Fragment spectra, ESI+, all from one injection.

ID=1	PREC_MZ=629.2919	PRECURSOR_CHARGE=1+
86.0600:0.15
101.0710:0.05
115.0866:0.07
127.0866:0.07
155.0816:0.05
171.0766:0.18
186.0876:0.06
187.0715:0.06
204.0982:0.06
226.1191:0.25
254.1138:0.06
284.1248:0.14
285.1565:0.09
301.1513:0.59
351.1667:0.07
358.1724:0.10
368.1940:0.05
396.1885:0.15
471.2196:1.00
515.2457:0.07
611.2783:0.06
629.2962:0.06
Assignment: Low-mass fragments fit 171.0766 C7H11N2O3+, 115.0866 C5H11N2O+, 101.0710 C4H9N2O+, 86.0600 C4H8NO+. Eluted at 71 s.

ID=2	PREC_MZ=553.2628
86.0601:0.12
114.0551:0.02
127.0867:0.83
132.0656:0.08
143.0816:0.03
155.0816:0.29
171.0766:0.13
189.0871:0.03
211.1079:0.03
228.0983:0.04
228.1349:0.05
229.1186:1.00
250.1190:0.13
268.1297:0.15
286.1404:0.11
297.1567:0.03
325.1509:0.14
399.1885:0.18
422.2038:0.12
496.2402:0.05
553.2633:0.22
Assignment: Tentatively NCC(=O)N1CCCC1C(=O)N1CC(O)CC1C(=O)NCC(=O)N1CCCC1C(=O)N1CC(O)CC1C(=O)O or a related isomer (C24H36N6O9, [M+H]+). Class: Carboxylic acids and derivatives. Confidence 0.55. Eluted at 71 s.
Peak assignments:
553.2633 precursor
496.2402 C22H34N5O8+
422.2038 C19H28N5O6+
399.1885 C17H27N4O7+
286.1404 C12H20N3O5+
268.1297 C12H18N3O4+
250.1190 C12H16N3O3+
229.1186 C10H17N2O4+
228.1349 C10H18N3O3+
171.0766 C7H11N2O3+
132.0656 C5H10NO3+
86.0601 C4H8NO+
Possible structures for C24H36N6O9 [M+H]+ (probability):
NCC(=O)N1CCCC1C(=O)N1CC(O)CC1C(=O)NCC(=O)N1CCCC1C(=O)N1CC(O)CC1C(=O)O: 55%
something else: 45%

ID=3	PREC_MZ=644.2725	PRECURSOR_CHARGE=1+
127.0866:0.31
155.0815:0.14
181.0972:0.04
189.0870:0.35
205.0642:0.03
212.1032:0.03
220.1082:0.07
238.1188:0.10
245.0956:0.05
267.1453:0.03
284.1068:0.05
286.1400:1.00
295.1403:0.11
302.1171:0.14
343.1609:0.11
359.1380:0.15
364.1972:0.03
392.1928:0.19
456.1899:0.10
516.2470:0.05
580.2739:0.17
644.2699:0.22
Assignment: Not annotated. Eluted at 75 s.

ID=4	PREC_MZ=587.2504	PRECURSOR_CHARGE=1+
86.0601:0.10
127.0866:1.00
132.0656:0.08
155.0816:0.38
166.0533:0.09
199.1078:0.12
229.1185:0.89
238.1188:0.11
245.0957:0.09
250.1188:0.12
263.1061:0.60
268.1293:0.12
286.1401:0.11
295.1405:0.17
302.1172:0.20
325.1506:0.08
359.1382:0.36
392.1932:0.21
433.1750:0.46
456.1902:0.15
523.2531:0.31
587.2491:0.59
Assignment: Low-mass fragments fit 132.0656 C5H10NO3+, 86.0601 C4H8NO+. Eluted at 76 s.

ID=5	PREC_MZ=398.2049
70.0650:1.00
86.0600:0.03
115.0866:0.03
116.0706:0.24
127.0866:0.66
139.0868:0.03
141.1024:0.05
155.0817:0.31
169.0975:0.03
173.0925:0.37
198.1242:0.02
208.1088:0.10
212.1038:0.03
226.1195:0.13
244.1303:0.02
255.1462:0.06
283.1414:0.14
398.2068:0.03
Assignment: [M+H]+ of C17H27N5O6; probably CC(NC(=O)C1CCCN1C(=O)CN)C(=O)NCC(=O)N1CCCC1C(=O)O or a near isomer. Class: Polypeptides. Confidence 0.78. Eluted at 77 s.
Peak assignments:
398.2068 precursor
255.1462 C11H19N4O3+
226.1195 C10H16N3O3+
208.1088 C10H14N3O2+
173.0925 C7H13N2O3+
141.1024 C7H13N2O+
116.0706 C5H10NO2+
70.0650 C4H8N+
Possible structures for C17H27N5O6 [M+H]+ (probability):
CC(NC(=O)C1CCCN1C(=O)CN)C(=O)NCC(=O)N1CCCC1C(=O)O: 78%
something else: 22%

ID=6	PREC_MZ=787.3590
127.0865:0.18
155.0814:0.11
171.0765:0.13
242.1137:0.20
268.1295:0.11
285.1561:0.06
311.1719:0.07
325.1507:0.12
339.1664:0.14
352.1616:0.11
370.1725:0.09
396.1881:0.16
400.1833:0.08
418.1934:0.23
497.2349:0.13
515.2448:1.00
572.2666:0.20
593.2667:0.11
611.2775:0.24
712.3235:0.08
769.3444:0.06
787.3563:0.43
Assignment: Low-mass fragments fit 171.0765 C7H11N2O3+. Eluted at 77 s.

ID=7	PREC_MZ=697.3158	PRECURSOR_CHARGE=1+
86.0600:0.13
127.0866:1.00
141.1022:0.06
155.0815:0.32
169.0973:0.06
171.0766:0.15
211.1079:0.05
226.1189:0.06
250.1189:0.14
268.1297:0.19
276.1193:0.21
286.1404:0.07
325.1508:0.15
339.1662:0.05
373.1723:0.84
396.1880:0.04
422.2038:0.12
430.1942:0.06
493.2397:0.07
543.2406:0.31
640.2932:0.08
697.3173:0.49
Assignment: Ion formula probably C29H45N8O12+. A better scan would help confirm this. Confidence 0.75. Eluted at 78 s.
Peak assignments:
697.3173 precursor
640.2932 C27H42N7O11+
543.2406 C22H35N6O10+
430.1942 C17H28N5O8+
250.1189 C12H16N3O3+
226.1189 C10H16N3O3+
211.1079 C10H15N2O3+
171.0766 C7H11N2O3+
169.0973 C8H13N2O2+
141.1022 C7H13N2O+
86.0600 C4H8NO+

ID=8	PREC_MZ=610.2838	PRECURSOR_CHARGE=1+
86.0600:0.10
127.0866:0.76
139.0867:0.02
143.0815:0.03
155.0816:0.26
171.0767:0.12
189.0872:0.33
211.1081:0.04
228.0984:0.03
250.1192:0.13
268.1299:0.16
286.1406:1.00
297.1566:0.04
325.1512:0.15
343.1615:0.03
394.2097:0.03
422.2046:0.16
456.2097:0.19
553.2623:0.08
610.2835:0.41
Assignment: Tentatively NCC(=O)N1CCCC1C(=O)N1CC(O)CC1C(=O)NCC(=O)N1CCCC1C(=O)N1CC(O)CC1C(=O)NCC(=O)O or a related isomer (C26H39N7O10, [M+H]+). Confidence 0.62. Eluted at 78 s.
Peak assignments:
610.2835 precursor
553.2623 C24H37N6O9+
456.2097 C19H30N5O8+
422.2046 C19H28N5O6+
325.1512 C14H21N4O5+
297.1566 C13H21N4O4+
250.1192 C12H16N3O3+
211.1081 C10H15N2O3+
189.0872 C7H13N2O4+
171.0767 C7H11N2O3+
86.0600 C4H8NO+
Possible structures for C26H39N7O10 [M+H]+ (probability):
NCC(=O)N1CCCC1C(=O)N1CC(O)CC1C(=O)NCC(=O)N1CCCC1C(=O)N1CC(O)CC1C(=O)NCC(=O)O: 62%
something else: 38%

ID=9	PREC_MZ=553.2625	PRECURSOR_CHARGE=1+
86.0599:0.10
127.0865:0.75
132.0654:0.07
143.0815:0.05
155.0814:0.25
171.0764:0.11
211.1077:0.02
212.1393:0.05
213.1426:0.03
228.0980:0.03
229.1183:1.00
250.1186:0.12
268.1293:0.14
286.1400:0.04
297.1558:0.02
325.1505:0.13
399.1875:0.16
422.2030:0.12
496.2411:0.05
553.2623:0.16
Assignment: Tentatively NCC(=O)N1CCCC1C(=O)N1CC(O)CC1C(=O)NCC(=O)N1CCCC1C(=O)N1CC(O)CC1C(=O)O or a related isomer (C24H36N6O9, [M+H]+). Class: Carboxylic acids and derivatives. Confidence 0.55. Eluted at 78 s.
Peak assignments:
553.2623 precursor
496.2411 C22H34N5O8+
422.2030 C19H28N5O6+
399.1875 C17H27N4O7+
268.1293 C12H18N3O4+
250.1186 C12H16N3O3+
229.1183 C10H17N2O4+
212.1393 C10H18N3O2+
171.0764 C7H11N2O3+
143.0815 C6H11N2O2+
132.0654 C5H10NO3+
86.0599 C4H8NO+
Possible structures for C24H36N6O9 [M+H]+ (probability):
NCC(=O)N1CCCC1C(=O)N1CC(O)CC1C(=O)NCC(=O)N1CCCC1C(=O)N1CC(O)CC1C(=O)O: 55%
something else: 45%

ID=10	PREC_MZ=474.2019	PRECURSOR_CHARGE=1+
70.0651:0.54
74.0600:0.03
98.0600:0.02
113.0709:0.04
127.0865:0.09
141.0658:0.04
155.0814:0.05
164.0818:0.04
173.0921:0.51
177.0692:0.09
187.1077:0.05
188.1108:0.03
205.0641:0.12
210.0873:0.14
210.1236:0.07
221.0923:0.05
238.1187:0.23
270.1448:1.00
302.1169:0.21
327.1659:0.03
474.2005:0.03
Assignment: Candidate ion formulas, none certain: C19H32N5O7S+ 0.15. Low-mass fragments fit 173.0921 C7H13N2O3+, 70.0651 C4H8N+. Possible markers: 70.0651 (proline immonium). Eluted at 79 s.

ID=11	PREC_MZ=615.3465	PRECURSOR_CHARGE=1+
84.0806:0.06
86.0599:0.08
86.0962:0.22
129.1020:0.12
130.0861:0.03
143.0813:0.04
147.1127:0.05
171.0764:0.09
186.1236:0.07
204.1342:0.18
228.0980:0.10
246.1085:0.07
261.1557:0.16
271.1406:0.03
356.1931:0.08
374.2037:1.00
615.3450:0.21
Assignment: Low-mass fragments fit 171.0764 C7H11N2O3+, 147.1127 C6H15N2O2+, 86.0962 C5H12N+, 86.0599 C4H8NO+, 84.0806 C5H10N+. Possible markers: 86.0962 (leucine or isoleucine immonium). Eluted at 79 s.

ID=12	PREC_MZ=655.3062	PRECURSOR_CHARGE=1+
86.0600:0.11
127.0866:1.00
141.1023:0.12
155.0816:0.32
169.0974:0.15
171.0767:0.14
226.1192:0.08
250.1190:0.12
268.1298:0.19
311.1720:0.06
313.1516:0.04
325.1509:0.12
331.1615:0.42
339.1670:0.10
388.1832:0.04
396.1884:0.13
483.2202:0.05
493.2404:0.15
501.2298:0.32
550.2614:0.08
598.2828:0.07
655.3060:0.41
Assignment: Candidate ion formulas, none certain: C31H47N2O13+ 0.09. Low-mass fragments fit 171.0767 C7H11N2O3+, 169.0974 C8H13N2O2+, 141.1023 C7H13N2O+, 86.0600 C4H8NO+. Eluted at 80 s.

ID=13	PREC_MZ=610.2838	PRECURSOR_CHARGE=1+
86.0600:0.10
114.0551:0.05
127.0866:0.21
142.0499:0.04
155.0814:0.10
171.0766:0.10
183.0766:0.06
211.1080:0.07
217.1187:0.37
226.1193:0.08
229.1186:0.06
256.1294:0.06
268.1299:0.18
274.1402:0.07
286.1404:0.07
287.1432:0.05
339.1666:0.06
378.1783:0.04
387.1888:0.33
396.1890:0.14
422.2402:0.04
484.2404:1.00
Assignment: Ion formula probably C26H40N7O10+. Confidence 0.59. Eluted at 80 s.
Peak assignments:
484.2404 C21H34N5O8+
396.1890 C17H26N5O6+
387.1888 C16H27N4O7+
378.1783 C17H24N5O5+
287.1432 C21H19O+
256.1294 C11H18N3O4+
229.1186 C10H17N2O4+
226.1193 C10H16N3O3+
217.1187 C9H17N2O4+
211.1080 C10H15N2O3+
183.0766 C8H11N2O3+
171.0766 C7H11N2O3+
142.0499 C6H8NO3+
114.0551 C5H8NO2+
86.0600 C4H8NO+
Possible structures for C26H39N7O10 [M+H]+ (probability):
NCC(=O)N1CCCC1C(=O)N1CC(O)CC1C(=O)NCC(=O)N1CCCC1C(=O)N1CC(O)CC1C(=O)NCC(=O)O: 14%
something else: 86%

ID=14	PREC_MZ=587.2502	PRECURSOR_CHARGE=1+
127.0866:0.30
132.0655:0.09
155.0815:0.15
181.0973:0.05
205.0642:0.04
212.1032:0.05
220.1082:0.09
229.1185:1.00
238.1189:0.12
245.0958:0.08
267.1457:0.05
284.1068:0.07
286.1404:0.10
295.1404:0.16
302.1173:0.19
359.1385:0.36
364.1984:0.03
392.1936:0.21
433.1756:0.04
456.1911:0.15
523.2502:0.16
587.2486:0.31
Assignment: Candidate ion formulas, none certain: C32H35N4O7+ 0.23. Low-mass fragments fit 132.0655 C5H10NO3+. Eluted at 80 s.

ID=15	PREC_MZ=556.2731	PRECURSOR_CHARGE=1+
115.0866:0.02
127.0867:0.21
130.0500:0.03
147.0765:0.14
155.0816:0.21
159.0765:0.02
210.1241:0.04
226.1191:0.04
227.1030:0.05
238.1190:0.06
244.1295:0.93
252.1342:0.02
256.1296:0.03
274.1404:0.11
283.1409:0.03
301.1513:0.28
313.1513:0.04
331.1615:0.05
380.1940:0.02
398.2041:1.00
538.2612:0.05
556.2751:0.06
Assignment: Ion formula probably C23H38N7O9+. Confidence 0.59. Eluted at 84 s.
Peak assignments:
556.2751 precursor
538.2612 C23H36N7O8+
398.2041 C17H28N5O6+
331.1615 C13H23N4O6+
313.1513 C13H21N4O5+
301.1513 C12H21N4O5+
244.1295 C10H18N3O4+
238.1190 C11H16N3O3+
227.1030 C10H15N2O4+
226.1191 C10H16N3O3+
147.0765 C5H11N2O3+

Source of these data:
Sample origin: Burkholderia
MS platform: Orbitrap ID-X
Method: Orbitrap ID-X LC-MS/MS
Extract: XAD resin
Medium: 2S4G
Dataset: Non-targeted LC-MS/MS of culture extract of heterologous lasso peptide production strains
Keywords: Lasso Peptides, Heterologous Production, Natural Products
